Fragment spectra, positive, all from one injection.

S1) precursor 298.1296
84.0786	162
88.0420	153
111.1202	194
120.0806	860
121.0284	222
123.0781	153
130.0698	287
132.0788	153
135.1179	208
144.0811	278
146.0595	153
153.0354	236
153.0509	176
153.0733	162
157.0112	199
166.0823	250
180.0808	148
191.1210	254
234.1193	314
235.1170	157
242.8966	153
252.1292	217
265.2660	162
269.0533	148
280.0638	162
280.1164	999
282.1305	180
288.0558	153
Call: Tentative composition C14H20NO6+. A better scan would help confirm this. tR 136 s.

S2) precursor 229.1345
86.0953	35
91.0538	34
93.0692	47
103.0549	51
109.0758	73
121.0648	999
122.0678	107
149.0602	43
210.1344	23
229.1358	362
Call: Likely formula C14H16N2O ([M+H]+, ion C14H17N2O+). tR 152 s.
Assigned peaks: 93.0692: C7H9+ (C7H8N2O lost) | 103.0549: C8H7+ (C6H10N2O lost) | 109.0758: C6H9N2+ (C8H8O lost) | 121.0648: C8H9O+ (C6H8N2 lost) | 229.1358: C14H17N2O+ (precursor)

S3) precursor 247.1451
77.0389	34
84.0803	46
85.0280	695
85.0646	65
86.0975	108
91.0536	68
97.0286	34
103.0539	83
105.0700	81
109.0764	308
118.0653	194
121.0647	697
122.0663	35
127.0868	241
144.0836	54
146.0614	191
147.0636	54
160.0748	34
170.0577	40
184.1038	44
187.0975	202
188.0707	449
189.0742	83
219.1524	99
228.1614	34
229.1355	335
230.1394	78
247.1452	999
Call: Tentative composition C14H19N2O2+. tR 161 s.
Assigned peaks: 77.0389: C6H5+ (C8H14N2O2 lost) | 84.0803: C5H10N+ (C9H9NO2 lost) | 85.0280: C4H5O2+ (C10H14N2 lost) | 85.0646: C5H9O+ (C9H10N2O lost) | 86.0975: C5H12N+ (C9H7NO2 lost) | 91.0536: C7H7+ (C7H12N2O2 lost) | 97.0286: C5H5O2+ (C9H14N2 lost) | 103.0539: C8H7+ (C6H12N2O2 lost) | 105.0700: C8H9+ (C6H10N2O2 lost) | 109.0764: C6H9N2+ (C8H10O2 lost) | 118.0653: C8H8N+ (C6H11NO2 lost) | 121.0647: C8H9O+ (C6H10N2O lost) | 127.0868: C6H11N2O+ (C8H8O lost) | 188.0707: C11H10NO2+ (C3H9N lost) | 247.1452: C14H19N2O2+ (precursor)

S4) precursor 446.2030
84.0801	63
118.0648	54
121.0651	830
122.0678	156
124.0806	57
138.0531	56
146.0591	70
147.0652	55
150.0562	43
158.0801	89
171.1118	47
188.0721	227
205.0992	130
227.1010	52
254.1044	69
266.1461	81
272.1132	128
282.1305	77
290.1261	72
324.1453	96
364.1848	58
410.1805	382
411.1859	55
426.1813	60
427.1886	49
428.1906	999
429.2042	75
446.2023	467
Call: Mass differences fit H2O to 428.1906, 2 H2O to 410.1805. By mass alone: 121.0651 C8H9O+, 118.0648 C8H8N+. Formula: undetermined. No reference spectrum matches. tR 153 s.

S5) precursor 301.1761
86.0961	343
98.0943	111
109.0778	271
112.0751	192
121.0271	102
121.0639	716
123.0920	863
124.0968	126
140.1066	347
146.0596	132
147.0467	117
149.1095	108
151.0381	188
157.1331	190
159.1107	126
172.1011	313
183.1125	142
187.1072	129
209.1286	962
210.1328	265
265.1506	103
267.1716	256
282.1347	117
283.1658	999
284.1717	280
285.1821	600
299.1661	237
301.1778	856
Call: Mass differences fit H2O to 283.1658. Tentative formulas, best first: C14H25N2O5+, score 0.81. The first would be C14H24N2O5 as [M+H]+. If C14H25N2O5+: assigned ions: 283.1658 C14H23N2O4+, 209.1286 C11H17N2O2+, 187.1072 C8H15N2O3+, 183.1125 C9H15N2O2+, 157.1331 C8H17N2O+, 146.0596 C9H8NO+, 140.1066 C8H14NO+, 123.0920 C7H11N2+, 112.0751 C6H10NO+, 86.0961 C5H12N+. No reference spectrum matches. tR 153 s.

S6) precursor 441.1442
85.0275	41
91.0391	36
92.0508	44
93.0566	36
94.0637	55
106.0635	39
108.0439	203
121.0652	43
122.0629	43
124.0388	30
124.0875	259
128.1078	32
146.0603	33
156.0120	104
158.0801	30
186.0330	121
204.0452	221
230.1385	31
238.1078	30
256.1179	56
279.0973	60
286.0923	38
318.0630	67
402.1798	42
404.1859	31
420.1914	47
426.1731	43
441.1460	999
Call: [M+H]+ of C18H24N4O7S, probably Cc1cc(C)nc(NS(=O)(=O)c2ccc(NC3OC(CO)C(O)C(O)C3O)cc2)n1. tR 158 s.
Candidates for C18H24N4O7S [M+H]+, with the chance of each: 71% Cc1cc(C)nc(NS(=O)(=O)c2ccc(NC3OC(CO)C(O)C(O)C3O)cc2)n1 | 29% other
Assigned peaks: 91.0391: C3H7O3+ | 93.0566: C6H7N+• | 108.0439: C6H6NO+ | 121.0652: C8H9O+ | 122.0629: C4H12NOS+ | 124.0388: C6H6NO2+ | 124.0875: C6H10N3+ from *Nc1nc(C)cc(C)n1 | 128.1078: C7H14NO+ | 146.0603: C9H8NO+ | 156.0120: C6H6NO2S+ | 186.0330: C6H8N3O2S+ from *S(=O)(=O)Nc1nc(C)cc(C)n1 | 230.1385: C11H20NO4+ | 238.1078: C12H16NO4+ | 256.1179: C12H18NO5+ from *c1ccc(NC2OC(CO)C(O)C(O)C2O)cc1 | 279.0973: C13H15N2O5+ (C5H10N2O2S lost) | 286.0923: C12H16NO7+ (C6H9N3S lost) | 318.0630: C10H14N4O6S+• | 441.1460: C18H25N4O7S+ (precursor)

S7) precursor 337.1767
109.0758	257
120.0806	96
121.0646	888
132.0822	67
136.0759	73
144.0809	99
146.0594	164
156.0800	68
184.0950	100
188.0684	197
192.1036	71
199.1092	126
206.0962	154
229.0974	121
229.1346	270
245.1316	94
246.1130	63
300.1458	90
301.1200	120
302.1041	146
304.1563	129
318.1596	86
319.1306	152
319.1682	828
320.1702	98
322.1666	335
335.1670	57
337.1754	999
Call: The ion is C17H25N2O5+. A better scan would help confirm this. tR 156 s.

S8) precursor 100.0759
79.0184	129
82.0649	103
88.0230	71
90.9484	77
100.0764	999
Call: Likely formula C5H9NO ([M+H]+, ion C5H10NO+). tR 134 s.

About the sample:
Species: Homo sapiens
MS platform: maXis
Preparation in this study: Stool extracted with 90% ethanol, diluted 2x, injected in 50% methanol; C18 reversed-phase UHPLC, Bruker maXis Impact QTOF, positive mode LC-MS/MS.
Run details: material: stool; cesarean delivery: No; extract: 90% ethanol; clinical group: rotavirus vaccine non-responder; treatment: antibiotic use: <1 week
Title: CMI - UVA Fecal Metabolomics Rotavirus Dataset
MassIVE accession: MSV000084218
